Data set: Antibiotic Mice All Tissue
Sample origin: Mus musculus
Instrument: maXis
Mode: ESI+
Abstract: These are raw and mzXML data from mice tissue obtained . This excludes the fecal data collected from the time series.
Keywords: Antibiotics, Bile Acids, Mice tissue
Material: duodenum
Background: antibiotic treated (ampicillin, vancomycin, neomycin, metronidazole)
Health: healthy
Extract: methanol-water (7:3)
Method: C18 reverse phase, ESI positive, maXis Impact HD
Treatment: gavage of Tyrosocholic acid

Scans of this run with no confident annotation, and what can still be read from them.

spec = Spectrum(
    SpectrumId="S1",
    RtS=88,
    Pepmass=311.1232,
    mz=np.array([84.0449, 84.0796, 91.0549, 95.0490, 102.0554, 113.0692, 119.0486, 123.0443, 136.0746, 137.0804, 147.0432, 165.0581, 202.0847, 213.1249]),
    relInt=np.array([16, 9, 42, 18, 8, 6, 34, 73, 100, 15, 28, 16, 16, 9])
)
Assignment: Likely Glutamyltyrosine, NC(CCC(=O)NC(Cc1ccc(O)cc1)C(=O)O)C(=O)O (C14H18N2O6, [M+H]+). Class: Carboxylic acids and derivatives.
Chance of each structure for C14H18N2O6 [M+H]+: Glutamyltyrosine, NC(CCC(=O)NC(Cc1ccc(O)cc1)C(=O)O)C(=O)O: 89% | none of these: 11%
Annotated peaks: 213.1249 C10H17N2O3+ loss of C4H2O3 | 202.0847 C12H12NO2+ | 147.0432 C9H7O2+ | 136.0746 C8H10NO+ tyrosine immonium | 123.0443 C7H7O2+ | 119.0486 C8H7O+ | 113.0692 C5H9N2O+ | 102.0554 C4H8NO2+ (piece *CCC(N)C(=O)O) | 95.0490 C6H7O+ (piece *c1ccc(O)cc1) | 91.0549 C7H7+ benzyl/tropylium | 84.0796 C5H10N+ | 84.0449 C4H6NO+

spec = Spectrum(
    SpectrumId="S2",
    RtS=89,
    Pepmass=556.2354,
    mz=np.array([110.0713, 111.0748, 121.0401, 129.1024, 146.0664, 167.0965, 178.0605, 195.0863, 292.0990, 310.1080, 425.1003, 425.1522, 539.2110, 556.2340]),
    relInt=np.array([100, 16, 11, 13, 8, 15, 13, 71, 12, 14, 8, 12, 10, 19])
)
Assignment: Likely formula C22H33N7O10 ([M+H]+, ion C22H34N7O10+). Class: Polypeptides. This scan alone may not settle the call.
Chance of each structure for C22H33N7O10 [M+H]+: CC(C)CC(NC(=O)C(CC(=O)O)NC(=O)C(CC(=O)O)NC(=O)CNC(=O)C(N)Cc1cnc[nH]1)C(=O)O (in silico): 7% | CCC(C)C(NC(=O)C(CC(=O)O)NC(=O)C(CC(=O)O)NC(=O)CNC(=O)C(N)Cc1cnc[nH]1)C(=O)O (in silico): 5% | none of these: 88%
Annotated peaks: 556.2340 C22H34N7O10+ precursor | 539.2110 C22H31N6O10+ loss of NH3 | 425.1003 C15H17N6O9+ | 310.1080 C7H16N7O7+ | 178.0605 C8H8N3O2+ | 129.1024 C6H13N2O+ | 121.0401 C6H5N2O+ | 110.0713 C5H8N3+

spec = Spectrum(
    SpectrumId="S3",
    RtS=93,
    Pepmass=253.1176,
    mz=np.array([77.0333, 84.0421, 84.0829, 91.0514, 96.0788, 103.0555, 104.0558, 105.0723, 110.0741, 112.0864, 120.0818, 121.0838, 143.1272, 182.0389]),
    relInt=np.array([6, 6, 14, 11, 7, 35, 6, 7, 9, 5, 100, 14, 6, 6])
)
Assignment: Tentatively Ser-phe, NC(CO)C(=O)NC(Cc1ccccc1)C(=O)O or a related isomer (C12H16N2O4, [M+H]+). Class: Carboxylic acids and derivatives. This scan alone may not settle the call.
Chance of each structure for C12H16N2O4 [M+H]+: H-Phe-Ser-OH, NC(Cc1ccccc1)C(=O)NC(CO)C(=O)O: 25% | Ser-phe, NC(CO)C(=O)NC(Cc1ccccc1)C(=O)O: 3% | none of these: 72%
Annotated peaks: 120.0818 C8H10N+ | 103.0555 C8H7+ | 96.0788 C6H10N+ | 91.0514 C2H7N2O2+

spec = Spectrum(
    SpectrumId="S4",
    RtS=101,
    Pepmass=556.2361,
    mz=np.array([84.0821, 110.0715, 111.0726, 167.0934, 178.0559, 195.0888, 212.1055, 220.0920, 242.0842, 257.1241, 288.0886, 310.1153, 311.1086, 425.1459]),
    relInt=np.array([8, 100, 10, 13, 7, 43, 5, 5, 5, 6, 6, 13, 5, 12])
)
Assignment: Likely formula C22H33N7O10 ([M+H]+, ion C22H34N7O10+). Class: Polypeptides. This scan alone may not settle the call.
Chance of each structure for C22H33N7O10 [M+H]+: CC(C)CC(NC(=O)C(CC(=O)O)NC(=O)C(CC(=O)O)NC(=O)CNC(=O)C(N)Cc1cnc[nH]1)C(=O)O (in silico): 7% | CCC(C)C(NC(=O)C(CC(=O)O)NC(=O)C(CC(=O)O)NC(=O)CNC(=O)C(N)Cc1cnc[nH]1)C(=O)O (in silico): 5% | none of these: 88%
Annotated peaks: 212.1055 C14H14NO+ | 167.0934 C7H11N4O+ | 110.0715 C5H8N3+ | 84.0821 C5H10N+

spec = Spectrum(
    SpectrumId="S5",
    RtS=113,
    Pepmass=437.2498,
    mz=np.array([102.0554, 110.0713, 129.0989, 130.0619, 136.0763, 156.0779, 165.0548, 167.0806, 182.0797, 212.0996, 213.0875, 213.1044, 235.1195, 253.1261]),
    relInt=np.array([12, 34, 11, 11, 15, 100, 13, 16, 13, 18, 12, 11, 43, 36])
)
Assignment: Likely formula C20H32N6O5 ([M+H]+, ion C20H33N6O5+). Class: Polypeptides. This scan alone may not settle the call.
Chance of each structure for C20H32N6O5 [M+H]+: CCC(C)C(NC(=O)C(C)N)C(=O)N1CCCC1C(=O)NC(Cc1cnc[nH]1)C(=O)O (in silico): 9% | CC(C)CC(NC(=O)C(C)N)C(=O)N1CCCC1C(=O)NC(Cc1cnc[nH]1)C(=O)O (in silico): 6% | none of these: 85%
Annotated peaks: 235.1195 C11H15N4O2+ | 213.1044 C13H13N2O+ | 182.0797 C9H12NO3+ | 167.0806 C8H11N2O2+ | 165.0548 C9H9O3+ | 136.0763 C8H10NO+ | 130.0619 C4H8N3O2+ | 110.0713 C5H8N3+ | 102.0554 C4H8NO2+

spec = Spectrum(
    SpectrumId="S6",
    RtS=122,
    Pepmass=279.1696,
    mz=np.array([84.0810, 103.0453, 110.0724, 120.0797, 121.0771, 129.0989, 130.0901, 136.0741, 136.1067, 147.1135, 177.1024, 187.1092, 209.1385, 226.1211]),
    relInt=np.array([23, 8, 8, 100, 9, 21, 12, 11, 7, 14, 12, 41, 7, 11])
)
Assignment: Tentative composition C15H23N2O3+.
Annotated peaks: 226.1211 C15H16NO+ loss of 2 H2O + NH3 | 187.1092 C8H15N2O3+ loss of C7H8 | 177.1024 C10H13N2O+ | 147.1135 C6H15N2O2+ | 136.0741 C8H10NO+ | 121.0771 C7H9N2+ | 120.0797 C8H10N+ | 84.0810 C5H10N+

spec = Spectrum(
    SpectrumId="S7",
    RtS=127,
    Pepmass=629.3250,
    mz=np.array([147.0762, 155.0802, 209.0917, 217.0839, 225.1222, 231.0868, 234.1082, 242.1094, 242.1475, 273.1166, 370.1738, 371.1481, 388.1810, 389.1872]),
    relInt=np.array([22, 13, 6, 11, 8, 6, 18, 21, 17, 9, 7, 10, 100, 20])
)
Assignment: Likely formula C26H44N8O10 ([M+H]+, ion C26H45N8O10+).
Annotated peaks: 242.1094 C5H16N5O6+ | 209.0917 C10H13N2O3+ | 147.0762 C5H11N2O3+

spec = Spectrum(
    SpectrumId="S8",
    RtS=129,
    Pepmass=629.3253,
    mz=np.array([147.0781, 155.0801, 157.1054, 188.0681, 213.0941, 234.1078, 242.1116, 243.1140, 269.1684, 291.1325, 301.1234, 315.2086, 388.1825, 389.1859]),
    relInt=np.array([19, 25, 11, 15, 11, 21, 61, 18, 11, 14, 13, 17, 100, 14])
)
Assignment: Likely formula C26H44N8O10 ([M+H]+, ion C26H45N8O10+). This scan alone may not settle the call.

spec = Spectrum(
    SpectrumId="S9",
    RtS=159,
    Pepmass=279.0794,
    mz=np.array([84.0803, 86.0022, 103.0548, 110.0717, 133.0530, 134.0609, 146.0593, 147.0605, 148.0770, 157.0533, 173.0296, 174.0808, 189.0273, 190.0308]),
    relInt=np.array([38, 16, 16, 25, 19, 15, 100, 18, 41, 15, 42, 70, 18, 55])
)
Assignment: Likely O=C(O)C1CSC(Cc2c[nH]c3ccc(O)cc23)N1 (C13H14N2O3S, [M+H]+). Class: Carboxylic acids and derivatives.
Chance of each structure for C13H14N2O3S [M+H]+: O=C(O)C1CSC(Cc2c[nH]c3ccc(O)cc23)N1: 71% | none of these: 29%
Annotated peaks: 190.0308 C10H8NOS+ loss of C3H7NO2 | 189.0273 C9H5N2O3+ loss of C4H10S | 146.0593 C9H8NO+ (piece *Cc1c[nH]c2ccc(O)cc12) | 134.0609 C8H8NO+ (piece *c1c[nH]c2ccc(O)cc12) | 103.0548 C8H7+ | 84.0803 C5H10N+

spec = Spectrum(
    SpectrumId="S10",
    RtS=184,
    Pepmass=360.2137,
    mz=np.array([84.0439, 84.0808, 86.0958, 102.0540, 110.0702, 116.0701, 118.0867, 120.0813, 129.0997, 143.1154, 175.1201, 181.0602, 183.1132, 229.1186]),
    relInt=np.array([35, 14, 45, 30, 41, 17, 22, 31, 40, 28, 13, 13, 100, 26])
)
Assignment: Likely formula C16H29N3O6 ([M+H]+, ion C16H30N3O6+).
Annotated peaks: 229.1186 C10H17N2O4+ | 183.1132 C9H15N2O2+ | 181.0602 C8H9N2O3+ | 120.0813 C8H10N+ | 118.0867 C5H12NO2+ | 116.0701 C5H10NO2+ | 110.0702 C5H8N3+ | 102.0540 C4H8NO2+ | 86.0958 C5H12N+ | 84.0808 C5H10N+ | 84.0439 C4H6NO+

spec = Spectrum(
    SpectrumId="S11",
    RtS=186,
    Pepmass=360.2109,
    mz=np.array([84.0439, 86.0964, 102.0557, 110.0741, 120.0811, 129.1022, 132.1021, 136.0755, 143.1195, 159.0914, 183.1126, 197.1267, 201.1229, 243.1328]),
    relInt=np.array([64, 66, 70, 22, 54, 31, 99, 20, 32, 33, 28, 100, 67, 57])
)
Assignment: Tentatively Glu-Leu-Val, CC(C)CC(NC(=O)C(N)CCC(=O)O)C(=O)NC(C(=O)O)C(C)C or a related isomer (C16H29N3O6, [M+H]+).
Chance of each structure for C16H29N3O6 [M+H]+: Val-Glu-Leu, CC(C)CC(NC(=O)C(CCC(=O)O)NC(=O)C(N)C(C)C)C(=O)O: 11% | Glu-Leu-Val, CC(C)CC(NC(=O)C(N)CCC(=O)O)C(=O)NC(C(=O)O)C(C)C: 6% | Val-Glu-Ile, CCC(C)C(NC(=O)C(CCC(=O)O)NC(=O)C(N)C(C)C)C(=O)O: 6% | Glu-Val-Leu, CC(C)CC(NC(=O)C(NC(=O)C(N)CCC(=O)O)C(C)C)C(=O)O: 4% | Glu-Ile-Val, CCC(C)C(NC(=O)C(N)CCC(=O)O)C(=O)NC(C(=O)O)C(C)C: 3% | none of these: 70%
Annotated peaks: 243.1328 C11H19N2O4+ | 201.1229 C9H17N2O3+ | 197.1267 C10H17N2O2+ | 183.1126 C9H15N2O2+ | 159.0914 C10H11N2+ | 143.1195 C7H15N2O+ | 136.0755 C8H10NO+ | 132.1021 C6H14NO2+ | 129.1022 C6H13N2O+ | 120.0811 C8H10N+ | 102.0557 C4H8NO2+ | 86.0964 C5H12N+ | 84.0439 C4H6NO+

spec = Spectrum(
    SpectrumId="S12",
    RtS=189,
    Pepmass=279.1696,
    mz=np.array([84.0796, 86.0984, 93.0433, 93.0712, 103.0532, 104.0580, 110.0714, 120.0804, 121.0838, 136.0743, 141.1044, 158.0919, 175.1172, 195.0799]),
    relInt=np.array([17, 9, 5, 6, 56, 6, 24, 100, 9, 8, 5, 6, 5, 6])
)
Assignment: Tentatively Phenylalanylisoleucine, CCC(C)C(NC(=O)C(N)Cc1ccccc1)C(=O)O or a related isomer (C15H22N2O3, [M+H]+). Class: Carboxylic acids and derivatives.
Annotated peaks: 136.0743 C8H10NO+ | 120.0804 C8H10N+ | 103.0532 C8H7+ | 93.0712 C7H9+ | 93.0433 C5H5N2+ | 84.0796 C5H10N+

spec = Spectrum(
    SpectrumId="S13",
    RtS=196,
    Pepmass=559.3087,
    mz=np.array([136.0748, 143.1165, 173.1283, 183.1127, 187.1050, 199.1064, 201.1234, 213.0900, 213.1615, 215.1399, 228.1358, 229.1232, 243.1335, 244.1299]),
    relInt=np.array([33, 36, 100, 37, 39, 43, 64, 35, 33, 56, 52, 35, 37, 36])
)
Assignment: Likely formula C24H42N6O9 ([M+H]+, ion C24H43N6O9+). This scan alone may not settle the call.
Chance of each structure for C24H42N6O9 [M+H]+: CC(C)CC(NC(=O)C(N)CC(N)=O)C(=O)NC(CC(=O)O)C(=O)NC(C(=O)NC(C(=O)O)C(C)C)C(C)C (in silico): 10% | none of these: 90%
Annotated peaks: 244.1299 C10H18N3O4+ | 215.1399 C10H19N2O3+ | 201.1234 C9H17N2O3+ | 199.1064 C9H15N2O3+ | 183.1127 C9H15N2O2+ | 173.1283 C8H17N2O2+ | 136.0748 C8H10NO+

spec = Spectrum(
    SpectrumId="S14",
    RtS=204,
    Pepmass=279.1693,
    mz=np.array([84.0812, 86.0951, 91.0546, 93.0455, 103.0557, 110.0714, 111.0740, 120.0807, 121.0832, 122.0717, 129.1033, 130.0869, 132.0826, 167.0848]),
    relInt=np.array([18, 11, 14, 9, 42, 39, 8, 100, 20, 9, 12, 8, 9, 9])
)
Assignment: Tentatively H-Phe-Leu-OH, CC(C)CC(NC(=O)C(N)Cc1ccccc1)C(=O)O or a related isomer (C15H22N2O3, [M+H]+). Class: Carboxylic acids and derivatives.
Chance of each structure for C15H22N2O3 [M+H]+: H-Leu-Phe-OH, CC(C)CC(N)C(=O)NC(Cc1ccccc1)C(=O)O: 6% | H-Phe-Leu-OH, CC(C)CC(NC(=O)C(N)Cc1ccccc1)C(=O)O: 5% | Phenylalanylisoleucine, CCC(C)C(NC(=O)C(N)Cc1ccccc1)C(=O)O: 3% | none of these: 86%
Annotated peaks: 167.0848 C13H11+ | 130.0869 C6H12NO2+ | 129.1033 C6H13N2O+ | 120.0807 C8H10N+ | 103.0557 C8H7+ | 93.0455 C5H5N2+ | 91.0546 C7H7+ | 86.0951 C5H12N+ | 84.0812 C5H10N+

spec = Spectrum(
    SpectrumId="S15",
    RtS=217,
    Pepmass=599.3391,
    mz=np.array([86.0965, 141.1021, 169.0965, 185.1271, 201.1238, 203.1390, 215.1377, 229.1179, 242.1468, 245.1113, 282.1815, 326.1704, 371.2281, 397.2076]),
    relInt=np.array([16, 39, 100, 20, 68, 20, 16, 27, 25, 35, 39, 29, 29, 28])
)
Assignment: Tentative composition C27H47N6O9+.
Annotated peaks: 215.1377 C10H19N2O3+ | 203.1390 C9H19N2O3+ | 201.1238 C9H17N2O3+ | 185.1271 C9H17N2O2+ | 169.0965 C8H13N2O2+ | 141.1021 C7H13N2O+ | 86.0965 C5H12N+

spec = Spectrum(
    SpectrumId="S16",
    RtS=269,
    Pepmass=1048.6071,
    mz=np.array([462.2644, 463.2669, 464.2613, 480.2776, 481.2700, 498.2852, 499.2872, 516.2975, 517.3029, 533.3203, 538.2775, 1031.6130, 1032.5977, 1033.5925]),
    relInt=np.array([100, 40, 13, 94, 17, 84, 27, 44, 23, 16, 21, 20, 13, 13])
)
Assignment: Tentative composition C52H94N3O14S2+. Another ion of the same compound would help confirm this.

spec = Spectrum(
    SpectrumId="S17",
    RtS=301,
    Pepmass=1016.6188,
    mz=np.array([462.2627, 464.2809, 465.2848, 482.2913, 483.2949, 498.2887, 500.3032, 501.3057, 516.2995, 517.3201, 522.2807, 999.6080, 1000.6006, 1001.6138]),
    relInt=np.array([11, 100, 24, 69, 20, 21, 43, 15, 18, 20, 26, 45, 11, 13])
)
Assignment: Tentative composition C52H94N3O12S2+. Another ion of the same compound would help confirm this.
Annotated peaks: 1000.6006 C51H90N3O12S2+ loss of CH4 | 999.6080 C52H91N2O12S2+ loss of NH3

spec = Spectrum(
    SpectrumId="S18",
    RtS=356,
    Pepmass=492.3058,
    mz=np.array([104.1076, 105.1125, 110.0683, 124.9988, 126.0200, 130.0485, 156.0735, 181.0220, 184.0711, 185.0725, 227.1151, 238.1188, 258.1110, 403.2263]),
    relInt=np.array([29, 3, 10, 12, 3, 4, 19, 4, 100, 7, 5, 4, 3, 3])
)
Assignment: Likely formula C24H46NO7P ([M+H]+, ion C24H47NO7P+). Class: Glycerophospholipids. This scan alone may not settle the call.
Annotated peaks: 184.0711 C5H15NO4P+ | 124.9988 C2H6O4P+ | 104.1076 C5H14NO+

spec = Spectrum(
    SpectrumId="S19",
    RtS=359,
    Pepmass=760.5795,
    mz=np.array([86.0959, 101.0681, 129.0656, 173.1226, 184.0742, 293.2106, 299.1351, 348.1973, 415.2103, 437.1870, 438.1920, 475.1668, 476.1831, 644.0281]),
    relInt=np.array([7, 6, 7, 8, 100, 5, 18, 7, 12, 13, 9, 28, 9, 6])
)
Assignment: Likely the lipid PC 34:1 (C42H82NO8P, [M+H]+).
Annotated peaks: 293.2106 C18H29O3+ | 86.0959 C5H12N+

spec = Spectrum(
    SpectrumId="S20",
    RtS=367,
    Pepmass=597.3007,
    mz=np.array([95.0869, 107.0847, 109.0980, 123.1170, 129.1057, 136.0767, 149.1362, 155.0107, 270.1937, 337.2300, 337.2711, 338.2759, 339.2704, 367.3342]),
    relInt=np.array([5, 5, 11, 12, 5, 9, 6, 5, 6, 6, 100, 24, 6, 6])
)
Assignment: Tentatively the lipid LPI 18:2 (C27H49O12P, [M+H]+).
Annotated peaks: 339.2704 C24H35O+ | 337.2711 C21H37O3+ | 123.1170 C9H15+ | 107.0847 C8H11+ | 95.0869 C7H11+

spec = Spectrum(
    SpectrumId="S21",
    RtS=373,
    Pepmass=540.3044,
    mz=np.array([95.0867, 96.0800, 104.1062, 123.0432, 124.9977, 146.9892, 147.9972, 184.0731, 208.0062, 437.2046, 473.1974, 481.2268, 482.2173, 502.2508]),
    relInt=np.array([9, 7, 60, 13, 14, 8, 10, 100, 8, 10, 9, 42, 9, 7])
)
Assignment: The ion is C26H48NNaO7P+. Class: Glycerophospholipids. This scan alone may not settle the call.
Annotated peaks: 481.2268 C23H39NaO7P+ loss of C3H9N | 437.2046 C21H35NaO6P+ | 104.1062 C5H14NO+ | 95.0867 C7H11+

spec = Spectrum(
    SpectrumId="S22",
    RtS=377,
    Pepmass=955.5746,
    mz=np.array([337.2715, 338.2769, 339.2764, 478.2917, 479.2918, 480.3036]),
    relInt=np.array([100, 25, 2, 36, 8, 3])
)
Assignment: Tentative composition C46H89N2O14P2+. Class: Glycerophospholipids.

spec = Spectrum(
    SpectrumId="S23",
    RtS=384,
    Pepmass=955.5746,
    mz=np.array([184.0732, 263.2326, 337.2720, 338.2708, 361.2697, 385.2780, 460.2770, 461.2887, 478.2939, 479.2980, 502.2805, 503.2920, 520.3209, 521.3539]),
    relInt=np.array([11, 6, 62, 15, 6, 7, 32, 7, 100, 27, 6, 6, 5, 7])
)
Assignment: Tentative composition C46H89N2O14P2+. Class: Glycerophospholipids.
Annotated peaks: 263.2326 C13H31N2O3+ | 184.0732 C5H15NO4P+

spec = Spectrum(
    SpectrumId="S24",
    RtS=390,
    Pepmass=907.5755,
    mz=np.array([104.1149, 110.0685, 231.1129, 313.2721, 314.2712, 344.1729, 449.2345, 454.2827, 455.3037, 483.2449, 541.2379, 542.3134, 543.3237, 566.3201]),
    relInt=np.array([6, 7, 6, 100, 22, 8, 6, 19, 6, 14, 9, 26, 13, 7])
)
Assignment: Tentative composition C42H89N2O14P2+. This scan alone may not settle the call.
Annotated peaks: 313.2721 C19H37O3+

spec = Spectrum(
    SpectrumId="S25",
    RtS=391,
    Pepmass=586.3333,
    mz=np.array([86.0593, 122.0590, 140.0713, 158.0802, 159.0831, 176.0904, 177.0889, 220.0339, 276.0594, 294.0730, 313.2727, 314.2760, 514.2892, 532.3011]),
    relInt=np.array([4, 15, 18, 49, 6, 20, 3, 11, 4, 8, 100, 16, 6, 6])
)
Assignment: Tentative composition C26H53NO11P+. This scan alone may not settle the call.
Annotated peaks: 532.3011 C26H47NO8P+ loss of 3 H2O | 514.2892 C26H45NO7P+ loss of H8O4 | 313.2727 C19H37O3+ | 176.0904 C7H14NO4+ | 158.0802 C7H12NO3+ | 140.0713 C7H10NO2+ | 122.0590 C7H8NO+ | 86.0593 C4H8NO+

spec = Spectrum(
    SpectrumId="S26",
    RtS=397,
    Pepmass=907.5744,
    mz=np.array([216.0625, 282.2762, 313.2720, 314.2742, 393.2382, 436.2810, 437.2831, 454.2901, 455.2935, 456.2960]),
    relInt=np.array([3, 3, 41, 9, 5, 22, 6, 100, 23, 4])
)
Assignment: Tentative composition C42H89N2O14P2+. This scan alone may not settle the call.
Annotated peaks: 313.2720 C19H37O3+

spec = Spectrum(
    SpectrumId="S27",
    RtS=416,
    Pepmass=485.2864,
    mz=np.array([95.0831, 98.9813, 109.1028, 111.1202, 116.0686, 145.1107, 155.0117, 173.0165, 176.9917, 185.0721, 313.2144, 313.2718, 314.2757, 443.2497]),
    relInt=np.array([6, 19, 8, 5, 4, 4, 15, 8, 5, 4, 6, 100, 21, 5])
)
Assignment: Likely the lipid LPG 16:0 (C22H45O9P, [M+H]+).
Annotated peaks: 313.2718 C19H37O3+ | 313.2144 C14H34O5P+ | 109.1028 C8H13+

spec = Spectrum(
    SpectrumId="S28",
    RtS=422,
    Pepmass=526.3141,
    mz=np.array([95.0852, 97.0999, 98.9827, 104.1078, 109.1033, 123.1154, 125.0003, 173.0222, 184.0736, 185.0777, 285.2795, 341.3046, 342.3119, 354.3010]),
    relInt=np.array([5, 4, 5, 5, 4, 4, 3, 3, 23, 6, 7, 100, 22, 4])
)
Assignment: Likely the lipid LPS 18:0 (C24H48NO9P, [M+H]+). This scan alone may not settle the call.
Annotated peaks: 354.3010 C21H40NO3+ | 341.3046 C21H41O3+ | 285.2795 C18H37O2+ | 104.1078 C5H14NO+ | 98.9827 H4O4P+ | 95.0852 C7H11+

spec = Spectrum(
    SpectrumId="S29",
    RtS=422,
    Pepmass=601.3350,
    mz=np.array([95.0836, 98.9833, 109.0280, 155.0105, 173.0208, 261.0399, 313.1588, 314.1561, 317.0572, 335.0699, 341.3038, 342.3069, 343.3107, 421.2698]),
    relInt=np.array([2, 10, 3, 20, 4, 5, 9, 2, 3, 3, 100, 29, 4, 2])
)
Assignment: Likely the lipid LPI 18:0 (C27H53O12P, [M+H]+).
Annotated peaks: 341.3038 C21H41O3+ | 261.0399 C13H9O6+ | 155.0105 C3H8O5P+ | 98.9833 H4O4P+
